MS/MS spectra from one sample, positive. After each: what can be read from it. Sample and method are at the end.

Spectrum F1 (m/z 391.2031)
116.069; 195 (C5H10NO2+)
187.110; 188 (C13H15O+)
212.129; 112 (C11H18NO3+)
217.128; 132
230.135; 883
231.135; 174
231.167; 166 (C11H23N2O3+)
242.105; 106
243.131; 141 (C11H19N2O4+)
244.163; 114
245.131; 113 (C14H17N2O2+)
248.145; 120
259.091; 131 (C10H15N2O6+)
307.165; 327 (C16H23N2O4+ (CH8O4 lost))
309.181; 488 (C16H25N2O4+ (CH6O4 lost))
355.183; 592 (C17H27N2O6+ (2 H2O lost))
356.189; 159
357.199; 355
373.187; 281
375.212; 218
389.181; 116
391.204; 1000 (precursor)
What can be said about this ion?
Ion C17H31N2O8+, likely [M+H]+ of C17H30N2O8; structure open. This scan alone may not settle the call. Retention time: 1.5 min.

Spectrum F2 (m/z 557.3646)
116.069; 178
129.102; 95 (C6H13N2O+)
185.164; 146 (C10H21N2O+)
197.126; 85
213.160; 125 (C11H21N2O2+)
217.116; 262
229.102; 87
229.152; 126 (C11H21N2O3+)
230.115; 107
230.147; 264 (C10H20N3O3+)
244.124; 123 (C5H18N5O6+)
256.161; 134 (C7H22N5O5+)
311.209; 106
318.198; 78
328.221; 199
329.217; 316
342.186; 125
369.251; 109
442.297; 248 (C21H40N5O5+)
555.268; 94
555.311; 100
557.366; 1000 (precursor)
What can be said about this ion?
Best ion formula, uncertain: C26H49N6O7+. Retention time: 2.1 min.
Chance of each structure for C26H48N6O7 [M+H]+: CCC(C)C(NC(=O)C(NC(=O)C(CCCCN)NC(=O)C(N)C(C)O)C(C)C)C(=O)N1CCCC1C(=O)O, p=0.38; not listed, p=0.62

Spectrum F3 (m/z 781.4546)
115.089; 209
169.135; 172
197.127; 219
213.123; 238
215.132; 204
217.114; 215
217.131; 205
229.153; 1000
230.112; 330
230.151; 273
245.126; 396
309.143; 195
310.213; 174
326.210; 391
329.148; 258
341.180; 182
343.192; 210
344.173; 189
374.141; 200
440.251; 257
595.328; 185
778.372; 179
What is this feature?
By mass alone: 169.135 C9H17N2O+. No confident formula. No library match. Retention time: 3.3 min.

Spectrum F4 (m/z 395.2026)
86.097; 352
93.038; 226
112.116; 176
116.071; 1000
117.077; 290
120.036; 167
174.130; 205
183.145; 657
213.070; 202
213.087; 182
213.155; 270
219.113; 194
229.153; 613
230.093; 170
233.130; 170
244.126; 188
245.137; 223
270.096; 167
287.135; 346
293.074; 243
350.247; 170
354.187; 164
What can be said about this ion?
By mass alone: 116.071 C5H10NO2+, 86.097 C5H12N+. Commonly read as 86.097 (leucine or isoleucine immonium), though other structures fit. No confident formula. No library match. Retention time: 3.5 min.

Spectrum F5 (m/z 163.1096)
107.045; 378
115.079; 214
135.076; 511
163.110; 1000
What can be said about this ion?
Best ion formula, uncertain: C11H15O+. This scan alone may not settle the call. Retention time: 4.2 min.

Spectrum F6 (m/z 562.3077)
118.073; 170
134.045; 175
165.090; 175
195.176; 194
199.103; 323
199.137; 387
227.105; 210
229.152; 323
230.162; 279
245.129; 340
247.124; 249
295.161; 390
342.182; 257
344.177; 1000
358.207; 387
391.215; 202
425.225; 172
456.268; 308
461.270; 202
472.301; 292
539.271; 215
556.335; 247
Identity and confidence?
No confident formula. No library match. Retention time: 4.7 min.

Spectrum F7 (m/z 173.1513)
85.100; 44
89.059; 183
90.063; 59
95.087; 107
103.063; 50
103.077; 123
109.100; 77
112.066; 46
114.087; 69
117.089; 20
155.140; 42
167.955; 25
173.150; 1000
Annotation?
Mass differences fit H2O to 155.140, C4H8 to 117.089. Ranked ion formulas (unconfirmed): C10H21O2+ (57% of fragment height). If right, neutral C10H20O2, [M+H]+. Assuming C10H21O2+: assigned ions: 117.089 C6H13O2+, 109.100 C8H13+, 103.077 C5H11O2+, 95.087 C7H11+, 85.100 C6H13+. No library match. Retention time: 5.5 min.

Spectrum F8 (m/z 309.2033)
111.121; 121
126.045; 97
219.174; 118
249.182; 397 (C14H26NaO2+ (C2H4O2 lost))
251.204; 109
263.185; 54
309.201; 1000 (precursor)
Best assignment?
Best ion formula, uncertain: C16H30NaO4+. Retention time: 6.7 min.

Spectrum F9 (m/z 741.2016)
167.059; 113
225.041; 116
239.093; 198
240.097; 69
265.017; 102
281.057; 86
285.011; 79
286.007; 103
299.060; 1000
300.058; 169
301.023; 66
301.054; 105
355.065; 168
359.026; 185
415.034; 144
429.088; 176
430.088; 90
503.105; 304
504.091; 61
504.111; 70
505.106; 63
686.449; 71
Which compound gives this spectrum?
Likely siloxane background ion. This scan alone may not settle the call. Retention time: 9.1 min.

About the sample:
Species: Staphylococcus capitis
Mass spectrometer: maXis
Study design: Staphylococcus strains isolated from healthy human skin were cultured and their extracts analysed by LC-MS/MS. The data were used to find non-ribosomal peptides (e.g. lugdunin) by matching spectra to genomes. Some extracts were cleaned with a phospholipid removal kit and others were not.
Medium: Tryptic Soy Broth
Setting: healthy human skin isolate
Extract: methanol
Material: bacterial culture supernatant extract
Study: Staphylococcus healthy skin isolates
